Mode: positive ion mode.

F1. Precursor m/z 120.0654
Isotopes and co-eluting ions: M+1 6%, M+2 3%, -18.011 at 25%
42.034 (3); 46.029 (2); 56.049 (66) C3H6N+ (loss of CH2O2 + H2O); 57.033 (6) C3H5O+ (loss of CH5NO2); 74.060 (71) C3H8NO+ (loss of CH2O2); 77.039 (9); 84.044 (4) C4H6NO+ (loss of 2 H2O); 91.054 (9); 93.070 (16); 95.049 (3); 102.055 (16) C4H8NO2+ (loss of H2O); 103.054 (100); 105.045 (2); 118.065 (2)
ID: Composition C4H10NO3+; not identified further. Retention 582 s. Energy setting: 50.

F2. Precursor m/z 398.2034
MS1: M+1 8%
70.065 (45) C4H8N+; 83.061 (10) C4H7N2+; 86.096 (12) C5H12N+; 93.045 (7) C5H5N2+; 95.061 (7) C5H7N2+; 110.071 (100) C5H8N3+; 113.083 (3); 127.086 (5) C6H11N2O+; 147.076 (3); 155.081 (5) C7H11N2O2+; 178.134 (19) C10H16N3+; 223.156 (21) C11H19N4O+; 244.128 (11) C10H18N3O4+; 251.150 (4) C12H19N4O2+
ID: [M+H]+ of C17H27N5O6; a weak lead is CC(C)CC(NC(=O)C(N)Cc1cnc[nH]1)C(=O)NC(CCC(=O)O)C(=O)O or something close to it. Retention 582 s. Energy setting: 50.

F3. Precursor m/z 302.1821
56.049 (19) C3H6N+; 70.065 (100) C4H8N+; 84.044 (13) C4H6NO+; 96.081 (36) C6H10N+; 112.087 (15) C5H10N3+; 116.070 (15) C5H10NO2+; 141.103 (14); 158.093 (24) C6H12N3O2+; 166.973 (13); 175.120 (20) C6H15N4O2+; 228.772 (11); 258.158 (22); 302.183 (20) C12H24N5O4+ precursor
ID: Best ion formula, uncertain: C12H24N5O4+. Retention 582 s. Energy setting: 50.

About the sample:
Source: Escherichia coli
Acquired on: Thermo Orbitrap Exploris 240
Dose: 4x MIC
Strain: clinical isolate
Time: 4 h
Material: culture supernatant
Study: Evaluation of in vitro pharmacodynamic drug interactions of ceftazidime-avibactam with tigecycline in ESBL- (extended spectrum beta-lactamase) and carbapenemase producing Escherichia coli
